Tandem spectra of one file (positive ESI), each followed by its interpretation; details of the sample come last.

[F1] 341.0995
323.120:4 313.104:100[C14H13N6O3+ loss of CO] 295.094:35[C14H11N6O2+ loss of CH2O2] 269.115:6[C13H13N6O+ loss of C2O3] 267.101:4 194.068:6[C7H8N5O2+ loss of C8H5NO2] 176.057:43[C7H6N5O+ loss of C8H7NO3] 166.073:3 120.045:19[C7H6NO+] 108.056:5[C5H6N3+]
Call: [M+H]+ of C15H12N6O4; best candidate, uncertain: Nc1nc2ncc(CN(C=O)c3ccc(C(=O)O)cc3)nc2c(=O)[nH]1. RT = 3.0 min.
Ranked candidates for C15H12N6O4 [M+H]+: Nc1nc2ncc(CN(C=O)c3ccc(C(=O)O)cc3)nc2c(=O)[nH]1: 0.55 | Nc1nc2ncc(CNc3ccc(C(=O)C(=O)O)cc3)nc2c(=O)[nH]1: 0.05 | none of these: 0.40

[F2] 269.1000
269.100:100[C11H18NaO6+ precursor] 251.093:11 223.097:6 209.081:7[C11H13O4+ loss of H5NaO2] 209.008:11 207.100:9[C10H16NaO3+ loss of CH2O3] 205.085:11 181.085:7[C10H13O3+ loss of CH5NaO3] 177.091:6[C11H13O2+ loss of H5NaO4] 163.075:16[C10H11O2+ loss of CH7NaO4] 149.096:7[C10H13O+ loss of CH5NaO5] 149.060:6[C9H9O2+ loss of C2H9NaO4] 107.086:7[C8H11+ loss of C3H7NaO6] 93.070:5[C7H9+ loss of C4H9NaO6]
Call: Likely formula C11H18O6 ([M+Na]+, ion C11H18NaO6+). RT = 3.0 min

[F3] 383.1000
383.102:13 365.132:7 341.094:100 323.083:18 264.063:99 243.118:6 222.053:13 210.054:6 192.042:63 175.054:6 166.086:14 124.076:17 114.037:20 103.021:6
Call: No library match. No formula scored well. Small ions: 166.086 C9H12NO2+, 124.076 C7H10NO+. RT = 3.0 min

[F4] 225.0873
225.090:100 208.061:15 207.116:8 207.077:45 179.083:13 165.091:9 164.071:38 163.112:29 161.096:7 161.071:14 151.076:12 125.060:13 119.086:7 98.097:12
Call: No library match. No formula scored well. Neutral losses: NH3 to 208.061, H2O to 207.077, CH2O2 to 179.083, CH2O2 + H2O to 161.071. Small ions: 151.076 C9H11O2+, 125.060 C7H9O2+, 119.086 C9H11+, 98.097 C6H12N+. RT = 3.0 min

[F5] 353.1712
353.171:100[C17H25N2O6+ precursor] 335.160:9[C17H23N2O5+ loss of H2O] 335.121:33 317.106:11 290.102:5[C15H16NO5+ loss of C2H9NO] 289.110:11 271.097:10[C16H15O4+ loss of CH10N2O2] 261.113:5[C15H17O4+ loss of C2H8N2O2] 247.097:5[C14H15O4+ loss of C3H10N2O2] 243.103:5[C15H15O3+ loss of C2H10N2O3] 219.113:15[C12H15N2O2+ loss of C5H10O4] 214.090:6 201.091:6[C13H13O2+ loss of C4H12N2O4] 164.071:6[C9H10NO2+ loss of C8H15NO4]
Call: Likely formula C17H24N2O6 ([M+H]+, ion C17H25N2O6+). A better scan would help confirm this. RT = 3.1 min

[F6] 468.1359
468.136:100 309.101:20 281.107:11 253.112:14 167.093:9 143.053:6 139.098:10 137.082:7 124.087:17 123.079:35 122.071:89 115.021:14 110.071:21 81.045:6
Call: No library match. No formula scored well. Small ions: 167.093 C7H11N4O+, 139.098 C6H11N4+, 137.082 C6H9N4+, 124.087 C6H10N3+, 122.071 C6H8N3+, 110.071 C5H8N3+, 81.045 C4H5N2+. RT = 3.1 min

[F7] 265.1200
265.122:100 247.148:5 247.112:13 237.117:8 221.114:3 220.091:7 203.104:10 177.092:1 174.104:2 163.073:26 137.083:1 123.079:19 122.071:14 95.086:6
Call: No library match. Candidate ion formulas, none certain: C14H13N6+ 0.11. Small ions: 122.071 C6H8N3+, 95.086 C7H11+. RT = 3.1 min

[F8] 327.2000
327.203:7[C14H31O8+ precursor] 177.112:11[C8H17O4+ loss of C6H14O4] 133.086:61[C6H13O3+ loss of C8H18O5] 89.060:100[C4H9O2+] 87.044:3
Call: [M+H]+ of C14H30O8; a weak lead is heptaethylene glycol, OCCOCCOCCOCCOCCOCCOCCO or something close to it. RT = 3.2 min.
Ranked candidates for C14H30O8 [M+H]+: heptaethylene glycol, OCCOCCOCCOCCOCCOCCOCCO: 0.14 | none of these: 0.86

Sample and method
Species: Pseudo-nitzschia hasleana
Instrument: Q-Exactive
Sample metadata: extract: unfiltered; material: culture dissolved organic matter
Project: Pseudonitzschia Metabolomes
